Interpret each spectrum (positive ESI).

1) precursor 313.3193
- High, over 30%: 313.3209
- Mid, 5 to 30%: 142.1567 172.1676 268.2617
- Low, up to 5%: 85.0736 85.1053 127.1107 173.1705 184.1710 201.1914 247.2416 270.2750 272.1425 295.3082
Ion C19H41N2O+, likely [M+H]+ of C19H40N2O; structure open. This scan alone may not settle the call. (p = 0.92). Retention time: 2.2 min.
Structure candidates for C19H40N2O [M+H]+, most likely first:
- CCCCCCCCNCCC(=O)NCCCCCCCC (in silico) (0.14)
- none of these (0.86)
Assigned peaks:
- 313.3209 = C19H41N2O+ precursor
- 295.3082 = C19H39N2+ (H2O lost)
- 268.2617 = C17H34NO+ (C2H7N lost)
- 172.1676 = C10H22NO+ (C9H19N lost)
- 127.1107 = C8H15O+ (C11H26N2 lost)

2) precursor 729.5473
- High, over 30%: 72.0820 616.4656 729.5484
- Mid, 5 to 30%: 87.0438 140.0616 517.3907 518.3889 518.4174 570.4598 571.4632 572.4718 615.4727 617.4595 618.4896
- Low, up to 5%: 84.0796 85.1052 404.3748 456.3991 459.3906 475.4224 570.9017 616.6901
Small ions: 87.0438 C4H7O2+, 84.0796 C5H10N+, 72.0820 C4H10N+. Retention time: 3.2 min.

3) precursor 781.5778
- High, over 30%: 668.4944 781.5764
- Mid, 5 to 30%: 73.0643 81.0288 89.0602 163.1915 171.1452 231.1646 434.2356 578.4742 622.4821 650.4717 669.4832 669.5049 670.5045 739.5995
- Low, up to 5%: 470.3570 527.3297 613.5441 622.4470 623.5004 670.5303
Small ions: 89.0602 C4H9O2+. Retention time: 3.3 min.

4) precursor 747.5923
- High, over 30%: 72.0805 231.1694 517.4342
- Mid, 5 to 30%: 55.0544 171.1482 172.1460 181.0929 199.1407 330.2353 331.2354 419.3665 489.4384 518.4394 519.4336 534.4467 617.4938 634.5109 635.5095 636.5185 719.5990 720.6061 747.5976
Losses from the precursor: CO to 719.5990. Small ions: 72.0805 C4H10N+, 55.0544 C4H7+. Retention time: 3.3 min.

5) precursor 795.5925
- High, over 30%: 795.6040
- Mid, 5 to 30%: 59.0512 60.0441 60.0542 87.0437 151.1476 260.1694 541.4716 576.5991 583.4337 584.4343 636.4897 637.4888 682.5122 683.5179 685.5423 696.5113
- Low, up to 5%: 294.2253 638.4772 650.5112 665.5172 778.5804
Small ions: 87.0437 C4H7O2+, 60.0441 C2H6NO+. Retention time: 3.4 min.

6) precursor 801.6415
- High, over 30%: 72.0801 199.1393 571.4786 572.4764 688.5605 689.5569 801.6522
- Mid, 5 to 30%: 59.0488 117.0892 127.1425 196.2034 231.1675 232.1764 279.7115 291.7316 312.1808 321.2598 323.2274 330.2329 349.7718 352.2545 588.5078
Small ions: 72.0801 C4H10N+, 59.0488 C3H7O+. Retention time: 3.5 min.

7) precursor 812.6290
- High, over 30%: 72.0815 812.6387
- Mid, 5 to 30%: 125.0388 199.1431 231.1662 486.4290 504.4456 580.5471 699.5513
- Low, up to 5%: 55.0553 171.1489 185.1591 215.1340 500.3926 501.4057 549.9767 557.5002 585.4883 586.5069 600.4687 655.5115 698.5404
Small ions: 72.0815 C4H10N+, 55.0553 C4H7+. Retention time: 3.6 min.

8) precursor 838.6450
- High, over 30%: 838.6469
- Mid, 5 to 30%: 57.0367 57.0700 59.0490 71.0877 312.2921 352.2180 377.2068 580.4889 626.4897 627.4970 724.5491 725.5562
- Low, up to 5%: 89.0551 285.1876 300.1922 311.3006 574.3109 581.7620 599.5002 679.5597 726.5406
Small ions: 59.0490 C3H7O+, 57.0700 C4H9+. Retention time: 3.6 min.

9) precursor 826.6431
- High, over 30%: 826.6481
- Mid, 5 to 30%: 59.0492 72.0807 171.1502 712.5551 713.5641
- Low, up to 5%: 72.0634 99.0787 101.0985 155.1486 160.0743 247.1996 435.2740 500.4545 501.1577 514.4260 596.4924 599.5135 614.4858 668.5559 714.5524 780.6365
Losses from the precursor: CH2O2 to 780.6365. Small ions: 171.1502 C9H19N2O+, 72.0807 C4H10N+, 59.0492 C3H7O+. Retention time: 3.7 min.

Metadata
Organism or sample type: Antarctic bacteria
Instrument: Agilent QTOF
Preparation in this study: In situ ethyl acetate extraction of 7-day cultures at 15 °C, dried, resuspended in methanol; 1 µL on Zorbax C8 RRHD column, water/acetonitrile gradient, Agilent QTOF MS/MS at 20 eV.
Treatment: sodium nitroprusside (SNP)
Medium: M1
Project: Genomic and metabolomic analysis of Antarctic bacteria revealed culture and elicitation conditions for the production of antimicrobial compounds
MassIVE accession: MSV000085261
